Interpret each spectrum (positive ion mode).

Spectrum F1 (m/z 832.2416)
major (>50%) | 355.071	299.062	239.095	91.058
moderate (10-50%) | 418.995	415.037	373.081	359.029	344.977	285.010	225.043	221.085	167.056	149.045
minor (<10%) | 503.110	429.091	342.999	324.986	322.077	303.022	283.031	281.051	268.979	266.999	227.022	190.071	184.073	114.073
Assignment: Likely siloxane background ion. Retention time: 750 s.

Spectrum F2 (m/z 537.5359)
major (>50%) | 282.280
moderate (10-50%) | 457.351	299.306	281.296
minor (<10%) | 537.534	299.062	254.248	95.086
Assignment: [M+H]+ of C34H68N2O2; probably N-[2-(hexadecanoylamino)ethyl]hexadecanamide, CCCCCCCCCCCCCCCC(=O)NCCNC(=O)CCCCCCCCCCCCCCC or a near isomer. Retention time: 750 s.
Peak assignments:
  281.296 C18H37N2+
  282.280 C18H36NO+
  299.306 C18H39N2O+
  537.534 C34H69N2O2+ (precursor)
Ranked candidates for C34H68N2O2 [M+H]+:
  N-[2-(hexadecanoylamino)ethyl]hexadecanamide, CCCCCCCCCCCCCCCC(=O)NCCNC(=O)CCCCCCCCCCCCCCC 0.73
  2-hexyl-N-[2-(2-hexyldecanoylamino)ethyl]decanamide, CCCCCCCCC(CCCCCC)C(=O)NCCNC(=O)C(CCCCCC)CCCCCCCC 0.04
  not listed 0.23

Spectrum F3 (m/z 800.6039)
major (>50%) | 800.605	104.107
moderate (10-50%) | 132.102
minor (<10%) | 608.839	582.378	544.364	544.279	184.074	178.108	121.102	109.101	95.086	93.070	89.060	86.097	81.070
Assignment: Tentative composition C48H82NO8+. Retention time: 751 s.
Peak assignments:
  86.097 C5H12N+
  104.107 C5H14NO+
  132.102 C6H14NO2+
  178.108 C7H16NO4+
  800.605 C48H82NO8+ (precursor)

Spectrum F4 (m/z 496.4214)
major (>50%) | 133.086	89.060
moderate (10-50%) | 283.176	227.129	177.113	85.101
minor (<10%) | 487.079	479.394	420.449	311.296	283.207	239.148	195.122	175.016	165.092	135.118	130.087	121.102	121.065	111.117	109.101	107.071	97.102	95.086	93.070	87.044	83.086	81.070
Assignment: Tentatively 3,6,9,12,15,18-Hexaoxadotriacontan-1-ol, CCCCCCCCCCCCCCOCCOCCOCCOCCOCCOCCO or a related isomer (C26H54O7, [M+NH4]+). Likely class: Organooxygen compounds. Retention time: 751 s.
Peak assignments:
  85.101 C6H13+
  121.065 C8H9O+
  165.092 C10H13O2+
  227.129 C12H19O4+
  283.176 C12H27O7+
  479.394 C26H55O7+ loss of NH3
Ranked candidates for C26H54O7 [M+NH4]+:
  3,6,9,12,15,18-Hexaoxadotriacontan-1-ol, CCCCCCCCCCCCCCOCCOCCOCCOCCOCCOCCO 0.34
  not listed 0.66

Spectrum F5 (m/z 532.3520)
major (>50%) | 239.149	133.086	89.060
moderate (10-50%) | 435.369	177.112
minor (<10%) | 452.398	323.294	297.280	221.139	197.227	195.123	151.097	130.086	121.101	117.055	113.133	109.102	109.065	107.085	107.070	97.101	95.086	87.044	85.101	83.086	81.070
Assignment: Tentatively CCCCCCCCCCCCCCOCCOCCOCCOCCOCCOS(=O)(=O)O or a related isomer (C24H50O9S, [M+NH4]+). Likely class: Organic sulfuric acids and derivatives. Retention time: 752 s.
Peak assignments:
  85.101 C6H13+
  89.060 C4H9O2+
  133.086 C6H13O3+
  151.097 C6H15O4+
  177.112 C8H17O4+
  195.123 C8H19O5+
  239.149 C10H23O6+
  435.369 C24H51O6+ loss of H3NO3S
Ranked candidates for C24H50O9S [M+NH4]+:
  CCCCCCCCCCCCCCOCCOCCOCCOCCOCCOS(=O)(=O)O 0.56
  not listed 0.44

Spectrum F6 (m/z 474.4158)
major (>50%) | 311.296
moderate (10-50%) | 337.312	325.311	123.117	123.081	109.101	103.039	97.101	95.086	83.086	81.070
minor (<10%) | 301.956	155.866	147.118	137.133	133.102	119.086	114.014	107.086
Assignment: C27H56NO5+; most likely C27H52O5 as [M+NH4]+. No structure assigned. Retention time: 753 s.
Peak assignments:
  81.070 C6H9+
  83.086 C6H11+
  95.086 C7H11+
  97.101 C7H13+
  103.039 C4H7O3+
  107.086 C8H11+
  109.101 C8H13+
  119.086 C9H11+
  123.081 C8H11O+
  123.117 C9H15+
  133.102 C10H13+
  137.133 C10H17+
  147.118 C11H15+
  311.296 C20H39O2+
  325.311 C21H41O2+

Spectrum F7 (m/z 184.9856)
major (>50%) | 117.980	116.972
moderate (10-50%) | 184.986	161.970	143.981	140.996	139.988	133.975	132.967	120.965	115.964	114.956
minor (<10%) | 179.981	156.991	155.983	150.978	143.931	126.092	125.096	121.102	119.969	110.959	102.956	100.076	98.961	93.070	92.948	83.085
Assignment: Likely inorganic or metal-containing ion. Retention time: 755 s.

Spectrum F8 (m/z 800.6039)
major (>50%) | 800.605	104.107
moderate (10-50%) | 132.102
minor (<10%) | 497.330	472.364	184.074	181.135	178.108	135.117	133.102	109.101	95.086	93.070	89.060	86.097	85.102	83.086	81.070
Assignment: Tentative composition C48H82NO8+. Retention time: 756 s.
Peak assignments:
  86.097 C5H12N+
  104.107 C5H14NO+
  132.102 C6H14NO2+
  800.605 C48H82NO8+ (precursor)

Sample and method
Source given for the study: environmental samples
Acquired on: Q Exactive
Study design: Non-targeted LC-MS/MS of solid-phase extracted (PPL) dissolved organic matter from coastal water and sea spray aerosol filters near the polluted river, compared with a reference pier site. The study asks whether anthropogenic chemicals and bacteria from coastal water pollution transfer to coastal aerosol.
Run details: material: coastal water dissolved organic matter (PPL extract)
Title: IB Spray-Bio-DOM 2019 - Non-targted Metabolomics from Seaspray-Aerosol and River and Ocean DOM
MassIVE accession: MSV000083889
